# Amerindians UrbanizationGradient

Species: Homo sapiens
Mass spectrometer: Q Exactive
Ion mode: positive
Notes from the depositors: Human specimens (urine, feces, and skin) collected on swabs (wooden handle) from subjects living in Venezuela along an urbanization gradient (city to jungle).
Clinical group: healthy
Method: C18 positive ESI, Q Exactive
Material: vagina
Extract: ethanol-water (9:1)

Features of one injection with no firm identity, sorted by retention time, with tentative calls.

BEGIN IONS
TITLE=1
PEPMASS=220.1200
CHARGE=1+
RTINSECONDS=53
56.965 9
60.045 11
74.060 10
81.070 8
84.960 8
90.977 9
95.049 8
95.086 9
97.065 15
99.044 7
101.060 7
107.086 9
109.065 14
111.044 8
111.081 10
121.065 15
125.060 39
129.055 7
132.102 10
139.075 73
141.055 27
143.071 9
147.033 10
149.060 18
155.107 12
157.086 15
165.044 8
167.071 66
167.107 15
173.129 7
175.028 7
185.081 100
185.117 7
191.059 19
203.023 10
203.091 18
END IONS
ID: Small ions: 95.086 C7H11+, 81.070 C6H9+, 74.060 C3H8NO+, 60.045 C2H6NO+.

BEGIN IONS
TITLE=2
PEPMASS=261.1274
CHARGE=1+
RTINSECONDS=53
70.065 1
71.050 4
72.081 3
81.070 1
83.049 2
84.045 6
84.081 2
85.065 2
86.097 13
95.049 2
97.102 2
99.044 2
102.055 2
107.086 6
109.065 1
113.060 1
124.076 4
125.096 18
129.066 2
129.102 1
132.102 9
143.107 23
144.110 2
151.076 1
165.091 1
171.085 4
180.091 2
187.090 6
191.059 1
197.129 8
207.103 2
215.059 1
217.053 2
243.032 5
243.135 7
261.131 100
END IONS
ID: Small ions: 107.086 C8H11+, 102.055 C4H8NO2+, 97.102 C7H13+, 86.097 C5H12N+, 84.081 C5H10N+, 84.045 C4H6NO+, 81.070 C6H9+, 72.081 C4H10N+, 70.065 C4H8N+. Candidate ion formulas, none certain: C11H21N2O3S+ (86% of fragment height).

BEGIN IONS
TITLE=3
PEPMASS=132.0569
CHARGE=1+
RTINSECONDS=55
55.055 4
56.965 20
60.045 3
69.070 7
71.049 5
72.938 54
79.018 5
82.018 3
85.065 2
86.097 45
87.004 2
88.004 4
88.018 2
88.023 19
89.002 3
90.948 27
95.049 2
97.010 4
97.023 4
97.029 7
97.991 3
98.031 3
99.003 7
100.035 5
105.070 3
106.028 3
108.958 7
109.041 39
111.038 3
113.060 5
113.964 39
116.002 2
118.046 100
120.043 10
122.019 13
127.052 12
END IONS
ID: Small ions: 69.070 C5H9+.

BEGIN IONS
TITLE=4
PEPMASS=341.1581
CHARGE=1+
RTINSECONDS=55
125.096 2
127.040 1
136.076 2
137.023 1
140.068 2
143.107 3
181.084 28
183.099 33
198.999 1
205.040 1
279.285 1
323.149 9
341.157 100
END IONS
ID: Neutral losses: H2O to 323.149. Candidate ion formulas, none certain: C16H22N4NaO3+ (91% of fragment height).

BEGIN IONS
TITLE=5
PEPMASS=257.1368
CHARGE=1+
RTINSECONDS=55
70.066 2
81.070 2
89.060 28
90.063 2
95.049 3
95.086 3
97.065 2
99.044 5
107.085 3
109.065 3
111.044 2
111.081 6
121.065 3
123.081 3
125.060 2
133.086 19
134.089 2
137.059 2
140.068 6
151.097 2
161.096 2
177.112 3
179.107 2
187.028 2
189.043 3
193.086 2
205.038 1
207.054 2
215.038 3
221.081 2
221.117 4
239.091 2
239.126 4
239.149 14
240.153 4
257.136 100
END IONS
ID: Neutral losses: H2O to 239.126, 2 H2O to 221.117. Small ions: 107.085 C8H11+, 95.086 C7H11+, 89.060 C4H9O2+, 81.070 C6H9+, 70.066 C4H8N+.

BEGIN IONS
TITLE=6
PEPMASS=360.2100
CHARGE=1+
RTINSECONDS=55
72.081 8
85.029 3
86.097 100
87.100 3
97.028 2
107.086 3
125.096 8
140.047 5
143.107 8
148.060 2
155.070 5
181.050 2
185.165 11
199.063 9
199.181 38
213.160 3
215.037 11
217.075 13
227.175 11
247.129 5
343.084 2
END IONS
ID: Tentative composition C16H30N3O6+. A better scan would help confirm this.
Assigned peaks: m/z 247.129 C10H19N2O5+ (C6H11NO lost) | m/z 227.175 C12H23N2O2+ (C4H7NO4 lost) | m/z 199.181 C11H23N2O+ (C5H7NO5 lost) | m/z 185.165 C10H21N2O+ (C6H9NO5 lost) | m/z 155.070 C8H11O3+ | m/z 143.107 C8H15O2+ | m/z 86.097 C5H12N+ | m/z 72.081 C4H10N+

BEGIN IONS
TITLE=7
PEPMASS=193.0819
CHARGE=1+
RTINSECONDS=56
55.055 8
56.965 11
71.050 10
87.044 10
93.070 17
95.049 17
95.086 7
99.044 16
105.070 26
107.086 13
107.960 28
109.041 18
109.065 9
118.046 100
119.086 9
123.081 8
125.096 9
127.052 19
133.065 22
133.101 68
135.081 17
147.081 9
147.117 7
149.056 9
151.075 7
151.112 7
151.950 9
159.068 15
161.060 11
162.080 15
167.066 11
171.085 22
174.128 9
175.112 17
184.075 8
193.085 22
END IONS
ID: Tentative composition C9H14NaO3+. This spectrum alone may not be enough to confirm it. Some main peaks are unassigned, so the spectrum may be mixed.

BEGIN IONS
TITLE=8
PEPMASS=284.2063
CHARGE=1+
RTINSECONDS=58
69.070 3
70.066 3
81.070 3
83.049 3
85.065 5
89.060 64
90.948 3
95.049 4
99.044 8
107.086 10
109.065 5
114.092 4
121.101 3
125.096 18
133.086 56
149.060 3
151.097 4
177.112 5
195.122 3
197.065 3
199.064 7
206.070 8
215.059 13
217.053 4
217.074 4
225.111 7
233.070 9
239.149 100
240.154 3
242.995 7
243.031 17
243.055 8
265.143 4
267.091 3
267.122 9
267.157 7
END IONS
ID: Likely formula C12H26O6 ([M+NH4]+, ion C12H30NO6+).
Assigned peaks: m/z 239.149 C10H23O6+ (C2H7N lost) | m/z 151.097 C6H15O4+ (C6H15NO2 lost) | m/z 109.065 C7H9O+ (C5H21NO5 lost) | m/z 107.086 C8H11+ (C4H19NO6 lost) | m/z 99.044 C5H7O2+ (C7H23NO4 lost) | m/z 95.049 C6H7O+ (C6H23NO5 lost) | m/z 89.060 C4H9O2+ (C8H21NO4 lost) | m/z 85.065 C5H9O+ (C7H21NO5 lost)
Possible structures for C12H26O6 [M+NH4]+ (probability): 3,6,9,12,15-Pentaoxaheptadecan-1-ol, CCOCCOCCOCCOCCOCCO: 0.30 | none of these: 0.70

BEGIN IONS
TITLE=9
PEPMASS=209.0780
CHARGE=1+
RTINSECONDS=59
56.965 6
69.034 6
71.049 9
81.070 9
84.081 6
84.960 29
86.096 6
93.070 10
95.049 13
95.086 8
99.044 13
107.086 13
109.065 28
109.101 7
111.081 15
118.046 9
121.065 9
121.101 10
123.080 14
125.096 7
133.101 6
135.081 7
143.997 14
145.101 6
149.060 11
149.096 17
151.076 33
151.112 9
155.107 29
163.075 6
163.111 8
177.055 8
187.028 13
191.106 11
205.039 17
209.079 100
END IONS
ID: Small ions: 109.101 C8H13+, 107.086 C8H11+, 95.086 C7H11+, 93.070 C7H9+, 81.070 C6H9+.

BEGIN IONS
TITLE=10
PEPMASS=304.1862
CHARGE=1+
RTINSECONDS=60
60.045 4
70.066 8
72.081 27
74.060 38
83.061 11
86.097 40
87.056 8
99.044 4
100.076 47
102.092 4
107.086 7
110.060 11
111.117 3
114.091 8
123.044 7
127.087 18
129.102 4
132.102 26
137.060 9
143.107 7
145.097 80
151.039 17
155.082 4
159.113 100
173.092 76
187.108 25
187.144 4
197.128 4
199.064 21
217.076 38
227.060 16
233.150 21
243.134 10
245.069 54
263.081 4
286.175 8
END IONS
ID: Likely formula C13H25N3O5 ([M+H]+, ion C13H26N3O5+).
Assigned peaks: m/z 286.175 C13H24N3O4+ (H2O lost) | m/z 243.134 C11H19N2O4+ (C2H7NO lost) | m/z 233.150 C10H21N2O4+ (C3H5NO lost) | m/z 197.128 C10H17N2O2+ (C3H9NO3 lost) | m/z 187.144 C9H19N2O2+ (C4H7NO3 lost) | m/z 187.108 C8H15N2O3+ (C5H11NO2 lost) | m/z 173.092 C7H13N2O3+ (C6H13NO2 lost) | m/z 159.113 C7H15N2O2+ (C6H11NO3 lost) | m/z 151.039 C8H7O3+ (C5H19N3O2 lost) | m/z 145.097 C6H13N2O2+ (C7H13NO3 lost) | m/z 143.107 C8H15O2+ (C5H11N3O3 lost) | m/z 137.060 C8H9O2+ (C5H17N3O3 lost) | m/z 132.102 C6H14NO2+ (C7H12N2O3 lost) | m/z 127.087 C6H11N2O+ (C7H15NO4 lost) | m/z 123.044 C7H7O2+ (C6H19N3O3 lost) | m/z 114.091 C6H12NO+ (C7H14N2O4 lost) | m/z 110.060 C6H8NO+ (C7H18N2O4 lost) | m/z 107.086 C8H11+ (C5H15N3O5 lost) | m/z 102.092 C5H12NO+ | m/z 100.076 C5H10NO+ | m/z 87.056 C3H7N2O+ | m/z 86.097 C5H12N+ | m/z 83.061 C4H7N2+ | m/z 74.060 C3H8NO+ | m/z 72.081 C4H10N+ | m/z 70.066 C4H8N+ | m/z 60.045 C2H6NO+
Possible structures for C13H25N3O5 [M+H]+ (probability): Thr-Ala-Ile, CCC(C)C(NC(=O)C(C)NC(=O)C(N)C(C)O)C(=O)O: 0.19 | Thr-Ala-Leu, CC(C)CC(NC(=O)C(C)NC(=O)C(N)C(C)O)C(=O)O: 0.10 | Ala-Thr-Leu, CC(C)CC(NC(=O)C(NC(=O)C(C)N)C(C)O)C(=O)O: 0.04 | none of these: 0.67

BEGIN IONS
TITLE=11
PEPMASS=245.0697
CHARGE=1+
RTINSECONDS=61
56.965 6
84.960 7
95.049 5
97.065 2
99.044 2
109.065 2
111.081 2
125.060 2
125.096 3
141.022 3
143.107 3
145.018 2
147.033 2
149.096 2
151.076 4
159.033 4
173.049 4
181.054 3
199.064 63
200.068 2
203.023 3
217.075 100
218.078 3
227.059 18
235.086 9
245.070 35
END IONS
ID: Likely metal adduct ion.

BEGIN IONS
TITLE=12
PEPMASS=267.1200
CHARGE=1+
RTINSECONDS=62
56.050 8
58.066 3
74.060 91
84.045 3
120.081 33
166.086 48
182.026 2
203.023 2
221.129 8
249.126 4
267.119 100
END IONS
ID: Small ions: 120.081 C8H10N+, 74.060 C3H8NO+, 56.050 C3H6N+.

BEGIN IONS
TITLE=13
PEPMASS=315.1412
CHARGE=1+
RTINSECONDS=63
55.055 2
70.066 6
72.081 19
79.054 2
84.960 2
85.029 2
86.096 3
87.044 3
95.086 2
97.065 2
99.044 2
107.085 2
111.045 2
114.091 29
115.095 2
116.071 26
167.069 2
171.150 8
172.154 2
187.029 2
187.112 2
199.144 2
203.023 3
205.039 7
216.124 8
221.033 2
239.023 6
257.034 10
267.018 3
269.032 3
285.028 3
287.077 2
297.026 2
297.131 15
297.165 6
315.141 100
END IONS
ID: Neutral losses: H2O to 297.131. Small ions: 116.071 C5H10NO2+, 111.045 C6H7O2+, 107.085 C8H11+, 95.086 C7H11+, 87.044 C4H7O2+, 86.096 C5H12N+, 85.029 C4H5O2+, 79.054 C6H7+, 72.081 C4H10N+, 70.066 C4H8N+, 55.055 C4H7+.

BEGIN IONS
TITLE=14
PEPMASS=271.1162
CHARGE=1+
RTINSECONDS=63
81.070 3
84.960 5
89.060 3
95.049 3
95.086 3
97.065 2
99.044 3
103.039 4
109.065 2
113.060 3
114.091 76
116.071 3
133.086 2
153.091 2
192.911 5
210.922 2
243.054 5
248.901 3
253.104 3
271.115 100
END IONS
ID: Tentative composition C11H20NaO6+.

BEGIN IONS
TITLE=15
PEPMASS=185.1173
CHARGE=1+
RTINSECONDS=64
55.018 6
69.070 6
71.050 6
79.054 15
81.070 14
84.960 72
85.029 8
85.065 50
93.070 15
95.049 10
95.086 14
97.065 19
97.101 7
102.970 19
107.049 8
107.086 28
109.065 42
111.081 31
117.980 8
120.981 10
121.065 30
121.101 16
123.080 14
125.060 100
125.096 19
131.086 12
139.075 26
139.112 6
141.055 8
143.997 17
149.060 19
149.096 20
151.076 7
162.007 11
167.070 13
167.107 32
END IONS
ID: Likely formula C10H16O3 ([M+H]+, ion C10H17O3+).
Assigned peaks: m/z 167.107 C10H15O2+ (H2O lost) | m/z 151.076 C9H11O2+ (CH6O lost) | m/z 141.055 C7H9O3+ (C3H8 lost) | m/z 139.112 C9H15O+ (CH2O2 lost) | m/z 139.075 C8H11O2+ (C2H6O lost) | m/z 131.086 C10H11+ (3 H2O lost) | m/z 125.060 C7H9O2+ (C3H8O lost) | m/z 121.065 C8H9O+ (C2H8O2 lost) | m/z 111.081 C7H11O+ (C3H6O2 lost) | m/z 109.065 C7H9O+ (C3H8O2 lost) | m/z 107.086 C8H11+ (C2H6O3 lost) | m/z 107.049 C7H7O+ (C3H10O2 lost) | m/z 97.101 C7H13+ (C3H4O3 lost) | m/z 97.065 C6H9O+ (C4H8O2 lost) | m/z 95.086 C7H11+ (C3H6O3 lost) | m/z 95.049 C6H7O+ (C4H10O2 lost) | m/z 93.070 C7H9+ (C3H8O3 lost) | m/z 85.065 C5H9O+ (C5H8O2 lost) | m/z 85.029 C4H5O2+ (C6H12O lost) | m/z 81.070 C6H9+ (C4H8O3 lost) | m/z 79.054 C6H7+ (C4H10O3 lost) | m/z 71.050 C4H7O+ (C6H10O2 lost) | m/z 69.070 C5H9+ (C5H8O3 lost) | m/z 55.018 C3H3O+ (C7H14O2 lost)

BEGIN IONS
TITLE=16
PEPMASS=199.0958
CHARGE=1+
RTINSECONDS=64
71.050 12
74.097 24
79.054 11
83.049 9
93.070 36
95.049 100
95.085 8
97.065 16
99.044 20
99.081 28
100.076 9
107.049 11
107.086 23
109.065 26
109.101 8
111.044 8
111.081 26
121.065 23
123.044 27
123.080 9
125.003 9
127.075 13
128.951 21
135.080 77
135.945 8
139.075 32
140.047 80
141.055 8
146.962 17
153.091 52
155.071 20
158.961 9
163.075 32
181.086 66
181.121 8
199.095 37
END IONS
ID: Composition C10H15O4+; not identified further. A better scan would help confirm this.
Assigned peaks: m/z 199.095 C10H15O4+ precursor | m/z 181.086 C10H13O3+ (H2O lost) | m/z 163.075 C10H11O2+ (2 H2O lost) | m/z 155.071 C8H11O3+ (C2H4O lost) | m/z 153.091 C9H13O2+ (CH2O2 lost) | m/z 141.055 C7H9O3+ (C3H6O lost) | m/z 140.047 C7H8O3+• | m/z 139.075 C8H11O2+ (C2H4O2 lost) | m/z 127.075 C7H11O2+ (C3H4O2 lost) | m/z 123.044 C7H7O2+ (C3H8O2 lost) | m/z 121.065 C8H9O+ (C2H6O3 lost) | m/z 111.081 C7H11O+ (C3H4O3 lost) | m/z 111.044 C6H7O2+ (C4H8O2 lost) | m/z 109.101 C8H13+ (C2H2O4 lost) | m/z 109.065 C7H9O+ (C3H6O3 lost) | m/z 107.086 C8H11+ (C2H4O4 lost) | m/z 107.049 C7H7O+ (C3H8O3 lost) | m/z 99.081 C6H11O+ (C4H4O3 lost) | m/z 99.044 C5H7O2+ (C5H8O2 lost) | m/z 97.065 C6H9O+ (C4H6O3 lost) | m/z 95.085 C7H11+ (C3H4O4 lost) | m/z 95.049 C6H7O+ (C4H8O3 lost) | m/z 93.070 C7H9+ (C3H6O4 lost) | m/z 83.049 C5H7O+ (C5H8O3 lost) | m/z 79.054 C6H7+ (C4H8O4 lost) | m/z 71.050 C4H7O+ (C6H8O3 lost)
